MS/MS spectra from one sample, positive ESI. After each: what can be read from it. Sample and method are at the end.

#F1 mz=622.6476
323.3179 100
267.2145 53
604.6359 16 C41H82NO+
356.3544 8
300.2931 6
338.3450 4
295.2560 4
324.3012 3
337.3157 3
ID: Tentative composition C41H84NO2+. This scan alone may not settle the call. Estimated probability 0.84. tR 24.7 min.

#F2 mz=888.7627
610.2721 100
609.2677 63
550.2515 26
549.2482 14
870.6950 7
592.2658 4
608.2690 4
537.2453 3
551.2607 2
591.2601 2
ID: Tentative composition C55H102NO7+. Much of the strong signal is not assigned to this ion. tR 24.7 min.

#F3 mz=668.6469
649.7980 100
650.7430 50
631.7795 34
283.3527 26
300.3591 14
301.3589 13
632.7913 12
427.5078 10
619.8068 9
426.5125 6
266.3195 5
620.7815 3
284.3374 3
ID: Likely inorganic or metal-containing ion. Estimated probability 0.65. tR 24.7 min.

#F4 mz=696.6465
678.6375 100 C43H84NO4+
280.2628 84 C18H34NO+
262.2519 64 C18H32N+
298.2731 44 C18H36NO2+
660.6284 39 C43H82NO3+
263.2362 17 C18H31O+
352.3935 13 C24H50N+
245.2268 10
594.6156 9 C39H80NO2+
580.6006 9 C38H78NO2+
696.6452 8 C43H86NO5+ (precursor)
566.5856 8 C37H76NO2+
608.6311 7 C40H82NO2+
398.3989 7 C25H52NO2+
119.0847 6 C9H11+
109.0998 6
378.1392 5
520.5753 5
233.2259 5 C17H29+
317.8524 5
585.8681 5
383.0915 5
ID: C43H86NO5+; most likely C43H85NO5 as [M+H]+. No structure assigned. Estimated probability 0.97. tR 24.8 min.

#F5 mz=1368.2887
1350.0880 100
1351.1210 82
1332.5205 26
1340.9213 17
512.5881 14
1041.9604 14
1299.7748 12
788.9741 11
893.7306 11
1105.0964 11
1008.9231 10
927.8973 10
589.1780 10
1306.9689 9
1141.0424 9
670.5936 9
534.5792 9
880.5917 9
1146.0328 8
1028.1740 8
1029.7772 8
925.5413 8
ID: Ion formula C84H171N2O10+; adduct and structure open. Another ion of the same compound would help confirm this. Much of the strong signal is not assigned to this ion. tR 24.8 min.

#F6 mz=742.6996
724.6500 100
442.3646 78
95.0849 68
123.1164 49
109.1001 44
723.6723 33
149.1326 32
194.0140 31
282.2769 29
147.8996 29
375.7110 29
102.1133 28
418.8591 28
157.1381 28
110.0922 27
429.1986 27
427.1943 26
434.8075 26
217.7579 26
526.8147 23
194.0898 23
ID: By mass alone: 149.1326 C11H17+, 123.1164 C9H15+, 109.1001 C8H13+, 95.0849 C7H11+. tR 24.8 min.

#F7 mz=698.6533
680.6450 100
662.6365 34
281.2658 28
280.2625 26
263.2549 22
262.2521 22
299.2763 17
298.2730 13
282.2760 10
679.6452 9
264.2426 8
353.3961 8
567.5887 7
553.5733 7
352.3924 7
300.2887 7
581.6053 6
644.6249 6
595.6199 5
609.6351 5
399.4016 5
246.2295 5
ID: Tentative composition C43H86NO5+. The selected precursor is its M+2 isotope peak. tR 24.8 min.

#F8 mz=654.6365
636.6266 100 C41H82NO3+
300.2886 63 C18H38NO2+
282.2781 63 C18H36NO+
264.2675 38 C18H34N+
318.2997 25 C18H40NO3+
618.6158 24 C41H80NO2+
354.3721 20 C23H48NO+
654.6279 19
265.2517 15 C18H33O+
252.2677 5 C17H34N+
286.2722 4 C17H36NO2+
95.0844 3
302.3549 3
258.1631 3
375.1593 3
560.1216 3
96.9038 3
136.0471 3
ID: Probably Cer 41:0;O3, C41H83NO4, as [M+H]+. Estimated probability 0.78. tR 24.8 min.

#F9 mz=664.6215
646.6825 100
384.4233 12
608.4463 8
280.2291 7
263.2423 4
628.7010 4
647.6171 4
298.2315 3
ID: Ion formula C42H82NO4+; adduct and structure open. This scan alone may not settle the call. Much of the strong signal is not assigned to this ion. tR 24.9 min.

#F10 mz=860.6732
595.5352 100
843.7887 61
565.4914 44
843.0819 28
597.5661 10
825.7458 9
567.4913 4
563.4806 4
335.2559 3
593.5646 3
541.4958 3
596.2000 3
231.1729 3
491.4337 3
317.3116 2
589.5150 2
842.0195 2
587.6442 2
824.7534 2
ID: Tentative composition C55H90NO6+. Much of the strong signal is not assigned to this ion. tR 24.9 min.

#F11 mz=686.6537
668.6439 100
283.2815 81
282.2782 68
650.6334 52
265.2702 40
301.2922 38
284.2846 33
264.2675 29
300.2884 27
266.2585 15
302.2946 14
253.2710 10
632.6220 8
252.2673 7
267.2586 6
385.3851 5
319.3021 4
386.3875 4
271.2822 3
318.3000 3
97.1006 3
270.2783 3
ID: Tentative composition C42H86NO5+. The selected precursor is its M+2 isotope peak. tR 24.9 min.

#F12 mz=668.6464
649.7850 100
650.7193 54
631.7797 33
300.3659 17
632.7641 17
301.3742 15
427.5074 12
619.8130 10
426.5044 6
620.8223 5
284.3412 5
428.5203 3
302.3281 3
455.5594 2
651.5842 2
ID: Likely inorganic or metal-containing ion. Estimated probability 0.65. tR 24.9 min.

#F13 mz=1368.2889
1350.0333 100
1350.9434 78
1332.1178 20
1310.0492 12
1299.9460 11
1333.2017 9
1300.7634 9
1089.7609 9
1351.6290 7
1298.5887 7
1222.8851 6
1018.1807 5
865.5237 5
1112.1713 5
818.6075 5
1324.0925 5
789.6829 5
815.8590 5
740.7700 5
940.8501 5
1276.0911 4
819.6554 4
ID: Ion formula C84H171N2O10+; adduct and structure open. Another ion of the same compound would help confirm this. Much of the strong signal is not assigned to this ion. tR 24.9 min.

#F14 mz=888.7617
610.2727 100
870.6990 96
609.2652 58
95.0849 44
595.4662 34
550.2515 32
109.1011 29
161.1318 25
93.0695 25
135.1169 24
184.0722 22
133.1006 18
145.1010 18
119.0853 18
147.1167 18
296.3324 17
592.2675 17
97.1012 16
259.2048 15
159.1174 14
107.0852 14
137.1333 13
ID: By mass alone: 161.1318 C12H17+, 147.1167 C11H15+, 145.1010 C11H13+, 135.1169 C10H15+, 133.1006 C10H13+, 119.0853 C9H11+, 109.1011 C8H13+, 107.0852 C8H11+, 97.1012 C7H13+, 95.0849 C7H11+, 93.0695 C7H9+. tR 24.9 min.

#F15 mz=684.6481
282.2784 100 C18H36NO+
666.6375 79 C42H84NO4+
300.2888 45 C18H38NO2+
264.2678 42 C18H34N+
648.6273 35 C42H82NO3+
265.2517 18 C18H33O+
252.2681 10 C17H34N+
384.3826 8 C24H50NO2+
318.2994 6 C18H40NO3+
630.6166 6 C42H80NO2+
270.2789 3
ID: A weak lead: Cer 42:0;O4, C42H85NO5, [M+H]+. Estimated probability 0.52. tR 24.9 min.

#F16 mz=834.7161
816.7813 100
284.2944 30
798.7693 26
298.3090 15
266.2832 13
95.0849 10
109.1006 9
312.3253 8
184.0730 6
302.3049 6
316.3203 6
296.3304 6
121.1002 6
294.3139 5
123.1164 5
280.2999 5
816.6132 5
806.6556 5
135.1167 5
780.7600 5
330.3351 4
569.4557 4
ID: By mass alone: 123.1164 C9H15+, 121.1002 C9H13+, 109.1006 C8H13+, 95.0849 C7H11+. tR 25.0 min.

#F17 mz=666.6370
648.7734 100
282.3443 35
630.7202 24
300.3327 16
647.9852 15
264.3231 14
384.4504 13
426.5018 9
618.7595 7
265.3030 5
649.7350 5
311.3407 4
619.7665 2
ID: Tentative composition C42H84NO4+. Much of the strong signal is not assigned to this ion. tR 25.0 min.

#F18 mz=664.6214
664.6208 100 C42H82NO4+ (precursor)
280.2626 60 C18H34NO+
646.6088 45 C42H80NO3+
265.2517 39 C18H33O+
618.6169 27 C41H80NO2+
354.3722 25 C23H48NO+
282.2783 23 C18H36NO+
264.2677 22 C18H34N+
636.6274 12 C41H82NO3+
310.2730 12 C19H36NO2+
424.3775 11 C26H50NO3+
263.2363 11 C18H31O+
600.6059 10 C41H78NO+
378.3721 10 C25H48NO+
628.5992 10 C42H78NO2+
298.2733 8 C18H36NO2+
95.0849 7 C7H11+
608.3925 7
284.2942 7 C18H38NO+
278.2472 6 C18H32NO+
552.3307 6
296.2579 6 C18H34NO2+
ID: Probably Cer 42:2;O3, C42H81NO4, as [M+H]+. Estimated probability 0.86. tR 25.0 min.

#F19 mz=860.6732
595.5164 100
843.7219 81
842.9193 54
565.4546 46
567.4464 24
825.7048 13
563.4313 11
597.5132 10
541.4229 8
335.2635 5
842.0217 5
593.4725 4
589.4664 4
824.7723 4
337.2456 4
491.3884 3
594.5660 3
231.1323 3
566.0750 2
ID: Tentative composition C55H90NO6+. tR 25.0 min.

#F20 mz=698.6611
680.6531 100 C43H86NO4+
296.2940 25 C19H38NO+
662.6430 23 C43H84NO3+
282.2788 11 C18H36NO+
314.3045 11 C19H40NO2+
312.2974 9
278.2837 8 C19H36N+
311.2935 8 C20H39O2+
300.2895 6 C18H38NO2+
644.6308 6 C43H82NO2+
380.3875 4
279.2677 4
525.5436 4
384.3833 3
264.2688 3
310.3101 3
353.3970 3
398.3990 2
679.7165 2
632.6337 2
352.3920 2
281.2663 2
ID: A weak lead: Cer 43:0;O4, C43H87NO5, [M+H]+. Estimated probability 0.68. tR 25.0 min.

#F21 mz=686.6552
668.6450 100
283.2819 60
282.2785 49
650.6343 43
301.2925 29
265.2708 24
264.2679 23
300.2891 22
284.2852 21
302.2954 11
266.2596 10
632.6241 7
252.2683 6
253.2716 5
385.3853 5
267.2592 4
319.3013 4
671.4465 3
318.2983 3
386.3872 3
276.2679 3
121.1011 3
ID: Tentative composition C42H86NO5+. The selected precursor is its M+2 isotope peak. tR 25.1 min.

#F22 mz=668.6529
650.6426 100 C42H84NO3+
300.2889 69 C18H38NO2+
282.2784 69 C18H36NO+
264.2678 42 C18H34N+
318.2993 25 C18H40NO3+
632.6332 21 C42H82NO2+
265.2523 16 C18H33O+
368.3876 16 C24H50NO+
283.2816 7
252.2680 5 C17H34N+
301.2921 4
426.4304 4 C27H56NO2+
649.6296 4
95.0851 3
454.4604 3
109.1007 3
97.1008 2
380.4235 2
266.2554 2
ID: Probably Cer 42:0;O3, C42H85NO4, as [M+H]+. Estimated probability 0.72. tR 25.1 min.

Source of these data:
Source given for the study: soil microbial community
Instrument: LTQ Orbitrap Velos Pro
Material: arid grassland soil
Treatment: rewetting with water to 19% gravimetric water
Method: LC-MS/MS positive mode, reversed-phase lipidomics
Time: 20 min after wet-up
Data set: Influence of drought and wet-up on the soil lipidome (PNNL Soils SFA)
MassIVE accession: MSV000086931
